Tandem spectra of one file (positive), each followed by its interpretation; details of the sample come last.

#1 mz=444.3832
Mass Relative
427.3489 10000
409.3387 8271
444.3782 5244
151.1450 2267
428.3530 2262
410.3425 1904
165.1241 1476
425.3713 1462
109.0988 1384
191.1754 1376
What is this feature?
Composition C29H50NO2+; not identified further. A better scan would help confirm this. Much of the strong signal is not assigned to this ion. It comes off at 825 s.

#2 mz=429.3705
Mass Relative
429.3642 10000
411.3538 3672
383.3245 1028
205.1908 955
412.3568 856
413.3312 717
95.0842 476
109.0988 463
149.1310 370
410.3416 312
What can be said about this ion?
Tentative formulas, best first: C24H49N2O4+ (75% of fragment height). It comes off at 827 s.

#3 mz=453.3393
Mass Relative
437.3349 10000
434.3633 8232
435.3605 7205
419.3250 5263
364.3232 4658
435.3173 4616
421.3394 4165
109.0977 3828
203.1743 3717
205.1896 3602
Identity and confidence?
Tentative composition C30H45O3+. A better scan would help confirm this. Much of the strong signal is not assigned to this ion. It comes off at 829 s.

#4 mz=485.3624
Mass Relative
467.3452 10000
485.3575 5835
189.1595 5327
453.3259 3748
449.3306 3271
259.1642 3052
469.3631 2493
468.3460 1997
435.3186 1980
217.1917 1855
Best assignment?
Tentative composition C31H49O4+. A better scan would help confirm this. Much of the strong signal is not assigned to this ion. It comes off at 830 s.

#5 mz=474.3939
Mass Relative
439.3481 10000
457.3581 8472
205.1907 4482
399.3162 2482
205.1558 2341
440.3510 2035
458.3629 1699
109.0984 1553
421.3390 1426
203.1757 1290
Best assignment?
Composition C30H52NO3+; not identified further. Another ion of the same compound would help confirm this. It comes off at 833 s.

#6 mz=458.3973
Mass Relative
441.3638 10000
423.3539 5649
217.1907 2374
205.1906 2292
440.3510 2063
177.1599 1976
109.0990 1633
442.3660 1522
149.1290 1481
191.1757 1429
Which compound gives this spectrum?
Likely formula C30H48O2 ([M+NH4]+, ion C30H52NO2+). It comes off at 834 s.

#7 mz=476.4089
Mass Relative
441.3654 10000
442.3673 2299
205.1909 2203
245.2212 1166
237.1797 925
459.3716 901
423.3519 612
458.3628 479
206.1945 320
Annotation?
Composition C30H54NO3+; not identified further. A better scan would help confirm this. It comes off at 835 s.

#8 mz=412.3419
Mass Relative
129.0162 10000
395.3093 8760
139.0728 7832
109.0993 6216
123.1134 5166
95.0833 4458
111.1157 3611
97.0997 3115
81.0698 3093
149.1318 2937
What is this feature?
Tentative composition C24H46NO4+. A better scan would help confirm this. It comes off at 836 s.

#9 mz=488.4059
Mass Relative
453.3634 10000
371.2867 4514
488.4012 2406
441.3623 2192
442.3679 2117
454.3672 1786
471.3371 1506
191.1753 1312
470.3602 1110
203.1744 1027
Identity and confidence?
Tentative composition C31H54NO3+. A better scan would help confirm this. It comes off at 837 s.

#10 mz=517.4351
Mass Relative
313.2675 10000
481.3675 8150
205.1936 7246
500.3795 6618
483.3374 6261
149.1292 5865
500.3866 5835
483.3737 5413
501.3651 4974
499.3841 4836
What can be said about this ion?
Unknown. It comes off at 838 s.

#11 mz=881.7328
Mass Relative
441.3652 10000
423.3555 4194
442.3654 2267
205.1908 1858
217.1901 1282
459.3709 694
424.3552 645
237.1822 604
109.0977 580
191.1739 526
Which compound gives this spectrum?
Tentative composition C60H97O4+. Another ion of the same compound would help confirm this. Much of the strong signal is not assigned to this ion. It comes off at 842 s.

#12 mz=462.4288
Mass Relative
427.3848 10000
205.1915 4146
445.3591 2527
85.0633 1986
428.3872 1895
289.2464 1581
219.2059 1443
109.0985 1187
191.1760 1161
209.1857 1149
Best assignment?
Tentative composition C30H56NO2+. A better scan would help confirm this. Much of the strong signal is not assigned to this ion. It comes off at 843 s.

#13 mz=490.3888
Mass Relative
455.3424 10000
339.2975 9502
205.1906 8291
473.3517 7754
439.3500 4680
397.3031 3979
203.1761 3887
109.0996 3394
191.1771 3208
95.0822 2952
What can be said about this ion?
Composition C30H52NO4+; not identified further. Much of the strong signal is not assigned to this ion. It comes off at 843 s.

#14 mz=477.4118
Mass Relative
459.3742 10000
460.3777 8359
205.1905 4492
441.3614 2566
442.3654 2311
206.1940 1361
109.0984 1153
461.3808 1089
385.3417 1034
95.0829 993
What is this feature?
Tentative composition C30H54NO3+. The selected precursor is its M+1 isotope peak. It comes off at 847 s.

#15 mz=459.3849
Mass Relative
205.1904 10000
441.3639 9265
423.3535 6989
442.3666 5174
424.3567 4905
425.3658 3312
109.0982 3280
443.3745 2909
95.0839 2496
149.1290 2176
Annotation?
Tentative composition C30H51O3+. Another ion of the same compound would help confirm this. Much of the strong signal is not assigned to this ion. It comes off at 848 s.

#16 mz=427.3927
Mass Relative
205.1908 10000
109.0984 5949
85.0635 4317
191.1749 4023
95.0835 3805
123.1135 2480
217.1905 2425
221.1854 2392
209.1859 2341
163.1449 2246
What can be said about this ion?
Unassigned. It comes off at 849 s.

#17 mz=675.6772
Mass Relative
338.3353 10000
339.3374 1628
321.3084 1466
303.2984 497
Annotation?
Tentative composition C44H87N2O2+. Another ion of the same compound would help confirm this. Much of the strong signal is not assigned to this ion. It comes off at 851 s.

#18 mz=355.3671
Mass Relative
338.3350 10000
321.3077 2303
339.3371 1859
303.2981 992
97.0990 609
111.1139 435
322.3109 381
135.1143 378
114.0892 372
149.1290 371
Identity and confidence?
Tentative composition C22H47N2O+. Another ion of the same compound would help confirm this. Much of the strong signal is not assigned to this ion. It comes off at 851 s.

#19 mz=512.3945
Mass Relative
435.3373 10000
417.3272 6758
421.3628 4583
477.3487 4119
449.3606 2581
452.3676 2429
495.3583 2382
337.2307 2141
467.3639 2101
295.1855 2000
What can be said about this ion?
Tentative composition C29H54NO6+. A better scan would help confirm this. Estimated probability 0.85. It comes off at 858 s.
Assigned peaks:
- 452.3676 = C27H50NO4+ loss of C2H4O2
- 449.3606 = C28H49O4+ loss of CH5NO2
- 421.3628 = C27H49O3+ loss of C2H5NO3

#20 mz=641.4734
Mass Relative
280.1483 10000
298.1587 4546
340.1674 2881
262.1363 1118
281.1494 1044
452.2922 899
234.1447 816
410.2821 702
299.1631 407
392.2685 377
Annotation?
Tentative composition C35H65N2O8+. Estimated probability 0.53. It comes off at 858 s.
Assigned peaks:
- 298.1587 = C22H20N+

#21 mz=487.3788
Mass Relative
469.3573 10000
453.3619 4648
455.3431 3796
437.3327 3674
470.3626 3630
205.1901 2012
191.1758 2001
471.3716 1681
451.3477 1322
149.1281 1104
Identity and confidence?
Tentative composition C31H51O4+. Much of the strong signal is not assigned to this ion. It comes off at 859 s.

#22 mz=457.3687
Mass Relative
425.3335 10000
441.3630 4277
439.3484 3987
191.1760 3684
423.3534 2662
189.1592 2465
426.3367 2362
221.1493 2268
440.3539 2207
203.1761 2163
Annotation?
Tentative composition C30H49O3+. A better scan would help confirm this. Much of the strong signal is not assigned to this ion. It comes off at 862 s.

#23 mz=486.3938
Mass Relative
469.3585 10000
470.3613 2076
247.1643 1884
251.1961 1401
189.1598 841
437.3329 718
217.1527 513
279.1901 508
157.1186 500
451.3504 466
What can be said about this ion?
Likely formula C31H48O3 ([M+NH4]+, ion C31H52NO3+). It comes off at 864 s.

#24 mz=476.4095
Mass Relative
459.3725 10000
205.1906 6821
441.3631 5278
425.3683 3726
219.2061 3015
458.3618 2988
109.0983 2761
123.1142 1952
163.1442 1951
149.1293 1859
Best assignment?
Composition C30H54NO3+; not identified further. A better scan would help confirm this. Much of the strong signal is not assigned to this ion. It comes off at 868 s.

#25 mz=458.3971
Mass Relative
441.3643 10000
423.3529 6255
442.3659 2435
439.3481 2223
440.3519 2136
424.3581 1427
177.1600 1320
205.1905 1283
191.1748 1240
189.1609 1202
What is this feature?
Likely formula C30H48O2 ([M+NH4]+, ion C30H52NO2+). It comes off at 874 s.

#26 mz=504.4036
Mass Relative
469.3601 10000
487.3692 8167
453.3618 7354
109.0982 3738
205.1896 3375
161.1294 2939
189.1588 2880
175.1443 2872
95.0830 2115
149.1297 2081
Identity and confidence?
Composition C31H54NO4+; not identified further. Much of the strong signal is not assigned to this ion. It comes off at 874 s.

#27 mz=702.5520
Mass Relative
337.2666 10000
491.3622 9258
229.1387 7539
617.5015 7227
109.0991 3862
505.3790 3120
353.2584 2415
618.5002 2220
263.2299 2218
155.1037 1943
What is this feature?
Not annotated. It comes off at 875 s.

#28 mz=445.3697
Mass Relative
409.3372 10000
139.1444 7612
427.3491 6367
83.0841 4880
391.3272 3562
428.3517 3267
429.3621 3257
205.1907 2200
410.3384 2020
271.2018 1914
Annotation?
Tentative composition C29H49O3+. A better scan would help confirm this. Much of the strong signal is not assigned to this ion. It comes off at 876 s.

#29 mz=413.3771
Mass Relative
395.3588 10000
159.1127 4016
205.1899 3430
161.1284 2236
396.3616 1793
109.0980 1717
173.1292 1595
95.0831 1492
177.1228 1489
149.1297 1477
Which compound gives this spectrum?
Tentative formulas, best first: C24H49N2O3+ (73% of fragment height). It comes off at 877 s.

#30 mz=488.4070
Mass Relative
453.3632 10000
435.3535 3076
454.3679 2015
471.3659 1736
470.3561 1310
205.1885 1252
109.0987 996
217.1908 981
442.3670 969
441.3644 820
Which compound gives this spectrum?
Tentative composition C31H54NO3+. A better scan would help confirm this. It comes off at 880 s.

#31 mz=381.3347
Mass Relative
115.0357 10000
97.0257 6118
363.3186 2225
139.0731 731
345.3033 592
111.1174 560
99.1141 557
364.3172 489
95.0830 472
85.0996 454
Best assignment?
Tentative composition C24H45O3+. A better scan would help confirm this. Much of the strong signal is not assigned to this ion. It comes off at 882 s.

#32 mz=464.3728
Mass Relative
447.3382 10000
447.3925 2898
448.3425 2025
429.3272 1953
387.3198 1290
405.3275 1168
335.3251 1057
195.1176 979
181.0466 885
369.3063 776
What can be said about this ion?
Tentative composition C28H50NO4+. It comes off at 883 s.

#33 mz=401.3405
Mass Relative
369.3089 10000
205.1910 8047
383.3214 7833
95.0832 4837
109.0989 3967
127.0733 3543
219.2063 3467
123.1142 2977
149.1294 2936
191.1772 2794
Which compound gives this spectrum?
Unknown. It comes off at 884 s.

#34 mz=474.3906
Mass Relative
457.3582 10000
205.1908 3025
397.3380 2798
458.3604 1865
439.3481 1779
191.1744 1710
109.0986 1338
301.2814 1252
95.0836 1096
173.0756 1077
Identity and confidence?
Likely formula C30H48O3 ([M+NH4]+, ion C30H52NO3+). It comes off at 887 s.

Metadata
Source: Euphorbia platyclada
Mass spectrometer: Maxis II q-TOF
Preparation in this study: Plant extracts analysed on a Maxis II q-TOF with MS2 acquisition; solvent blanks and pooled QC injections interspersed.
Project: Various plant parts
Accession: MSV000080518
